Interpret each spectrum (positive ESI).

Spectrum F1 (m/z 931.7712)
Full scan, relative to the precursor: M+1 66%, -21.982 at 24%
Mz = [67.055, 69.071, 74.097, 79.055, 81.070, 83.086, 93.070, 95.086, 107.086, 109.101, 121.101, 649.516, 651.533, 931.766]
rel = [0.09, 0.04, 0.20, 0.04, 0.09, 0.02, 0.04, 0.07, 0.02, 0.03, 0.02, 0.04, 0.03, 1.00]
Low-mass fragments fit 121.101 C9H13+, 109.101 C8H13+, 107.086 C8H11+, 95.086 C7H11+, 93.070 C7H9+, 83.086 C6H11+, 81.070 C6H9+, 79.055 C6H7+, 74.097 C4H12N+, 69.071 C5H9+, 67.055 C5H7+. RT = 16.2 min CE 40.

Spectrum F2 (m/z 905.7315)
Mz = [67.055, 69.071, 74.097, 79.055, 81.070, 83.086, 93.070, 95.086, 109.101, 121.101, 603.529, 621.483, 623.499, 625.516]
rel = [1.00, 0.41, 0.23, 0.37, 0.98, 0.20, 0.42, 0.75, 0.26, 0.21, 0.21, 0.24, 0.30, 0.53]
Low-mass fragments fit 121.101 C9H13+, 109.101 C8H13+, 95.086 C7H11+, 93.070 C7H9+, 83.086 C6H11+, 81.070 C6H9+, 79.055 C6H7+, 74.097 C4H12N+, 69.071 C5H9+, 67.055 C5H7+. The spectrum may be mixed. RT = 16.2 min CE 40.

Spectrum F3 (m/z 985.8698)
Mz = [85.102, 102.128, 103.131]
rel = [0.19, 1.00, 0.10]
Low-mass fragments fit 102.128 C6H16N+, 85.102 C6H13+. The spectrum may be mixed. RT = 16.2 min CE 40.

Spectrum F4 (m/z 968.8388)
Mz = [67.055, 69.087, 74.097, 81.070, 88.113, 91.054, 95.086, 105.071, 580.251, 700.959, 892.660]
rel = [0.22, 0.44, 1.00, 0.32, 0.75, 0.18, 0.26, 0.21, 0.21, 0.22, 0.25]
Low-mass fragments fit 105.071 C8H9+, 95.086 C7H11+, 91.054 C7H7+, 88.113 C5H14N+, 81.070 C6H9+, 74.097 C4H12N+, 67.055 C5H7+. The spectrum may be mixed. RT = 16.2 min CE 40.

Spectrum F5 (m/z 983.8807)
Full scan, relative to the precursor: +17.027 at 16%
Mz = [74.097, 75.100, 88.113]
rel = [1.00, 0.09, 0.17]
Low-mass fragments fit 88.113 C5H14N+, 74.097 C4H12N+. RT = 16.2 min CE 40.

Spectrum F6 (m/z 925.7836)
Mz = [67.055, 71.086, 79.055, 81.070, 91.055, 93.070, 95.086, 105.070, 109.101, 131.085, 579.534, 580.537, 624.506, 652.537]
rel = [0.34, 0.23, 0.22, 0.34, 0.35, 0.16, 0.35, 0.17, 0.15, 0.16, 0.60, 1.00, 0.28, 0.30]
Low-mass fragments fit 131.085 C10H11+, 109.101 C8H13+, 105.070 C8H9+, 95.086 C7H11+, 93.070 C7H9+, 91.055 C7H7+, 81.070 C6H9+, 79.055 C6H7+, 71.086 C5H11+, 67.055 C5H7+. The spectrum may be mixed. RT = 16.2 min CE 40.

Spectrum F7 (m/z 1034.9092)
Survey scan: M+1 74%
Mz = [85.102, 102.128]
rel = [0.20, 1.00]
Ion formula probably C67H120NO6+. RT = 16.2 min CE 40.
Peak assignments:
- 85.102 C6H13+

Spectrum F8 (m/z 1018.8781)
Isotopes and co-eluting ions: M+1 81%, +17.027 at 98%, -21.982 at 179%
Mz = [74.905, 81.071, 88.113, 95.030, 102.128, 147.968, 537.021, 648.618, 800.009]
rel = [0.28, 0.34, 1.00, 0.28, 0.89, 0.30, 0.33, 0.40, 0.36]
Ion formula probably C66H116NO6+. Likely class: Glycerolipids. RT = 16.2 min CE 40.
Peak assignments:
- 81.071 C6H9+
- 648.618 C46H80O+•

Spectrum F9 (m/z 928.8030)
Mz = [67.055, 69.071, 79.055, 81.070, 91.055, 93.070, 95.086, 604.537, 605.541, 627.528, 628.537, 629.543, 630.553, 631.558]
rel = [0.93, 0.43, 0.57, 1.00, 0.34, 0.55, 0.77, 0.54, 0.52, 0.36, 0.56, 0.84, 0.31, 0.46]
Low-mass fragments fit 95.086 C7H11+, 93.070 C7H9+, 91.055 C7H7+, 81.070 C6H9+, 79.055 C6H7+, 69.071 C5H9+, 67.055 C5H7+. The spectrum may be mixed. RT = 16.2 min CE 40.

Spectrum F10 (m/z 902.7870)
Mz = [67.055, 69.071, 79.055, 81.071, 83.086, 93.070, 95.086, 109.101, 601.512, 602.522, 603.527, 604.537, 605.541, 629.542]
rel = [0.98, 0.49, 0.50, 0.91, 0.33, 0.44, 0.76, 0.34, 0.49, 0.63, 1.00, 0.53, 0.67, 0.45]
Low-mass fragments fit 109.101 C8H13+, 95.086 C7H11+, 93.070 C7H9+, 83.086 C6H11+, 81.071 C6H9+, 79.055 C6H7+, 69.071 C5H9+, 67.055 C5H7+. The spectrum may be mixed. RT = 16.2 min CE 40.

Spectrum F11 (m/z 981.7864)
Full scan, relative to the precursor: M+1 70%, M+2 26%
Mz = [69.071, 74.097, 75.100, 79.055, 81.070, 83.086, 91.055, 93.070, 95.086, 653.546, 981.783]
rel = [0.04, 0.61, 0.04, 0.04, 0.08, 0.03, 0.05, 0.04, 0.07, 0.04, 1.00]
Low-mass fragments fit 95.086 C7H11+, 93.070 C7H9+, 91.055 C7H7+, 83.086 C6H11+, 81.070 C6H9+, 79.055 C6H7+, 74.097 C4H12N+, 69.071 C5H9+. RT = 16.2 min CE 40.

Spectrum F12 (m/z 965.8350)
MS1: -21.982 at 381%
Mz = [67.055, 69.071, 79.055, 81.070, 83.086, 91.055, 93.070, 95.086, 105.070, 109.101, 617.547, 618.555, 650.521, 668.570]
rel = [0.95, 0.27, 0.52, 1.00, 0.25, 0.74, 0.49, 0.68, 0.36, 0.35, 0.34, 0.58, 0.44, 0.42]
Ion formula probably C62H110NO6+. RT = 16.2 min CE 40.

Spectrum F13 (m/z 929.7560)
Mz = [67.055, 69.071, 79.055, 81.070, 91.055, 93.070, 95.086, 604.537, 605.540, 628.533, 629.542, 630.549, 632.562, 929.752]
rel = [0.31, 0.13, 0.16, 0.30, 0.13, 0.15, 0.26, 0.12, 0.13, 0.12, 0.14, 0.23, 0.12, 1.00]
Low-mass fragments fit 95.086 C7H11+, 93.070 C7H9+, 91.055 C7H7+, 81.070 C6H9+, 79.055 C6H7+, 69.071 C5H9+, 67.055 C5H7+. The spectrum may be mixed. RT = 16.2 min CE 40.

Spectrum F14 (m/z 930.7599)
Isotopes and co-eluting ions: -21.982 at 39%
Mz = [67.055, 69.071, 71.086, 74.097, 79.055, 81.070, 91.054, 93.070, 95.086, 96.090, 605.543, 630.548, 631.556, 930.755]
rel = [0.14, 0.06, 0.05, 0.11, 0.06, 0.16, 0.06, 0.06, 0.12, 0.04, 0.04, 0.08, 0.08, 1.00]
Ion formula probably C59H102NaO6+. RT = 16.2 min CE 40.

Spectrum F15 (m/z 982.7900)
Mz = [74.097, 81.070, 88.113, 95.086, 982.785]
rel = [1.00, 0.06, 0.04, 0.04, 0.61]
Low-mass fragments fit 81.070 C6H9+, 74.097 C4H12N+. The spectrum may be mixed. RT = 16.2 min CE 40.

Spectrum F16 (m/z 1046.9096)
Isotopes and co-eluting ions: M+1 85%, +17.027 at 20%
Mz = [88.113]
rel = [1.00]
Ion formula probably C68H120NO6+. Likely class: Glycerolipids. RT = 16.2 min CE 40.

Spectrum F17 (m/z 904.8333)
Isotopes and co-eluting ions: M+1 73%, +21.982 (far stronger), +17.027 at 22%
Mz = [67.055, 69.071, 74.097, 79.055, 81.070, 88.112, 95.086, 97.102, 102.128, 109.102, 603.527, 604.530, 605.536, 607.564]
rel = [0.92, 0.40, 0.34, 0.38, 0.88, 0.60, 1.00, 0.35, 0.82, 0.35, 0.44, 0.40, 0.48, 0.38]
Ion formula probably C57H110NO6+. RT = 16.2 min CE 40.
Peak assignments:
- 67.055 C5H7+
- 69.071 C5H9+
- 79.055 C6H7+
- 81.070 C6H9+
- 95.086 C7H11+
- 97.102 C7H13+
- 109.102 C8H13+
- 603.527 C38H69NO4+•
- 604.530 C38H70NO4+
- 605.536 C38H71NO4+•

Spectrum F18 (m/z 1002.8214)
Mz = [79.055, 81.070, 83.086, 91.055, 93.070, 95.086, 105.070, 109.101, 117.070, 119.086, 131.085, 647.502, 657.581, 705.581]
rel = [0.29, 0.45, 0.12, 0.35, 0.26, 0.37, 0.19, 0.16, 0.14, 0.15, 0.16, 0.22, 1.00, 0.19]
Low-mass fragments fit 131.085 C10H11+, 119.086 C9H11+, 117.070 C9H9+, 109.101 C8H13+, 105.070 C8H9+, 95.086 C7H11+, 93.070 C7H9+, 91.055 C7H7+, 83.086 C6H11+, 81.070 C6H9+, 79.055 C6H7+. The spectrum may be mixed. RT = 16.2 min CE 40.

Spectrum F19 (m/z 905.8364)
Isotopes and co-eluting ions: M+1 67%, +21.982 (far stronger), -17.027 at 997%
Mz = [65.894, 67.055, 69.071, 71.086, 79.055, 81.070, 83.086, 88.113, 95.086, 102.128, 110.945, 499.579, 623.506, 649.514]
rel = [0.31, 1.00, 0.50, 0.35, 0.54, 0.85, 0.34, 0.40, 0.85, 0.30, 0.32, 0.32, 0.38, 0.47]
Ion formula probably C57H110NO6+. The selected precursor is its M+1 isotope peak. RT = 16.2 min CE 40.

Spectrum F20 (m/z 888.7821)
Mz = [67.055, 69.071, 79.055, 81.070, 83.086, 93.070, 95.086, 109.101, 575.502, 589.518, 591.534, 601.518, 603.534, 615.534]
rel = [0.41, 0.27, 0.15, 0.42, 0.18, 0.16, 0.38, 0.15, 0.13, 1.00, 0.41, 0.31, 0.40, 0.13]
Low-mass fragments fit 109.101 C8H13+, 95.086 C7H11+, 93.070 C7H9+, 83.086 C6H11+, 81.070 C6H9+, 79.055 C6H7+, 69.071 C5H9+, 67.055 C5H7+. The spectrum may be mixed. RT = 16.2 min CE 40.

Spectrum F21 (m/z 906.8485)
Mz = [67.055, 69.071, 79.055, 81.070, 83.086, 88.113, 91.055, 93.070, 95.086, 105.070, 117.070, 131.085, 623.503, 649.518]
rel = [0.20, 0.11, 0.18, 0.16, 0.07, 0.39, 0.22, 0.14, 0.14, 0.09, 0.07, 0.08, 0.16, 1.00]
Composition C57H112NO6+; not identified further. Likely class: Glycerolipids. This scan alone may not settle the call. The spectrum may be mixed. RT = 16.2 min CE 40.
Peak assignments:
- 67.055 C5H7+
- 69.071 C5H9+
- 79.055 C6H7+
- 81.070 C6H9+
- 83.086 C6H11+
- 91.055 C7H7+
- 93.070 C7H9+
- 95.086 C7H11+
- 105.070 C8H9+
- 117.070 C9H9+
- 131.085 C10H11+

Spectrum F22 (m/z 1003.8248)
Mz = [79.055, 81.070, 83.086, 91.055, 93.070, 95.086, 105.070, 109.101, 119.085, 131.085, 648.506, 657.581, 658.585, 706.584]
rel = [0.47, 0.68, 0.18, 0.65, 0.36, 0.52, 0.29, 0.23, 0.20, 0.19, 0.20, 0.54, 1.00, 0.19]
Low-mass fragments fit 131.085 C10H11+, 119.085 C9H11+, 109.101 C8H13+, 105.070 C8H9+, 95.086 C7H11+, 93.070 C7H9+, 91.055 C7H7+, 83.086 C6H11+, 81.070 C6H9+, 79.055 C6H7+. The spectrum may be mixed. RT = 16.2 min CE 40.

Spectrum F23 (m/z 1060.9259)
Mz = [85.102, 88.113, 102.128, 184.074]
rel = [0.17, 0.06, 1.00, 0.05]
Ion formula probably C69H122NO6+. This spectrum alone may not be enough to confirm it. RT = 16.2 min CE 40.
Peak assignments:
- 85.102 C6H13+

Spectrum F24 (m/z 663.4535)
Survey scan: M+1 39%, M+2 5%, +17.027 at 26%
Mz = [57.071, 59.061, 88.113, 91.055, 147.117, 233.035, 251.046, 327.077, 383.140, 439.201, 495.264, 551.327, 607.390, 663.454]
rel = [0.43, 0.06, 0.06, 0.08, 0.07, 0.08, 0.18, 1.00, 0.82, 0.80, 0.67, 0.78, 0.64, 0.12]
Low-mass fragments fit 147.117 C11H15+, 91.055 C7H7+, 88.113 C5H14N+, 59.061 C2H7N2+, 57.071 C4H9+. RT = 16.2 min CE 40.

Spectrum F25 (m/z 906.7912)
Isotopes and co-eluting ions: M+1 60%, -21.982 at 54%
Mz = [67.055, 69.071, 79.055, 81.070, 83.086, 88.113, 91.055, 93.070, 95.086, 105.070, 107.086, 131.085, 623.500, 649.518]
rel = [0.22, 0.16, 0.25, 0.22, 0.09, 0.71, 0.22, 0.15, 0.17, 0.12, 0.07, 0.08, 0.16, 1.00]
Ion formula probably C59H104NO5+. This ion alone may not settle the call. RT = 16.3 min CE 40.
Peak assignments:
- 67.055 C5H7+
- 69.071 C5H9+
- 79.055 C6H7+
- 81.070 C6H9+
- 83.086 C6H11+
- 88.113 C5H14N+
- 91.055 C7H7+
- 93.070 C7H9+
- 95.086 C7H11+
- 105.070 C8H9+
- 107.086 C8H11+
- 131.085 C10H11+
- 649.518 C43H69O4+

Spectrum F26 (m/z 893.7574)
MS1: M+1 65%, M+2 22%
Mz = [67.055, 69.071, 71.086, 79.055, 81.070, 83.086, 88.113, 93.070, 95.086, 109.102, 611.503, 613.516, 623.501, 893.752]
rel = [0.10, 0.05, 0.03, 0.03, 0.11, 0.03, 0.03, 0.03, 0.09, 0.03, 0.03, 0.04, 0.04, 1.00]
Low-mass fragments fit 109.102 C8H13+, 95.086 C7H11+, 93.070 C7H9+, 88.113 C5H14N+, 83.086 C6H11+, 81.070 C6H9+, 79.055 C6H7+, 71.086 C5H11+, 69.071 C5H9+, 67.055 C5H7+. RT = 16.3 min CE 40.

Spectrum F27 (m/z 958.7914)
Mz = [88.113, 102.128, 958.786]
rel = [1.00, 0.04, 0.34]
Ion formula probably C61H106NaO6+. The selected precursor is its M+1 isotope peak. The spectrum may be mixed. RT = 16.3 min CE 40.

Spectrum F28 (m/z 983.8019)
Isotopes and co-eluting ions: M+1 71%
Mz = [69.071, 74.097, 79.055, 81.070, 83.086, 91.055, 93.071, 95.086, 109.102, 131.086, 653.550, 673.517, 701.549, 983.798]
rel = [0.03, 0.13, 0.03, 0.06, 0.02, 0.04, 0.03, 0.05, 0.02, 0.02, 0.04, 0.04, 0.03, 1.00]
Low-mass fragments fit 131.086 C10H11+, 109.102 C8H13+, 95.086 C7H11+, 93.071 C7H9+, 91.055 C7H7+, 83.086 C6H11+, 81.070 C6H9+, 79.055 C6H7+, 74.097 C4H12N+, 69.071 C5H9+. RT = 16.3 min CE 40.

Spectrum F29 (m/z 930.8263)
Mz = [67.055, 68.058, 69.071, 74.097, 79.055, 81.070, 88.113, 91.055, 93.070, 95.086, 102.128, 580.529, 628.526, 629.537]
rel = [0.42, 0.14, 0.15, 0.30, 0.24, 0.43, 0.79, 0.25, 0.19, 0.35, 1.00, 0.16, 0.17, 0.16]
Ion formula probably C59H110NO6+. The selected precursor is its M+2 isotope peak. The spectrum may be mixed. RT = 16.3 min CE 40.

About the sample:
Organism or sample type: Mus musculus
Acquired on: Thermo Q Exactive Plus Orbitrap
This injection: treatment: transverse aortic constriction; genotype: Fgf21 floxed control (wild type); method: positive ion mode, reversed phase C18; material: heart; time: 3 days post-surgery; surgery: TAC
Title: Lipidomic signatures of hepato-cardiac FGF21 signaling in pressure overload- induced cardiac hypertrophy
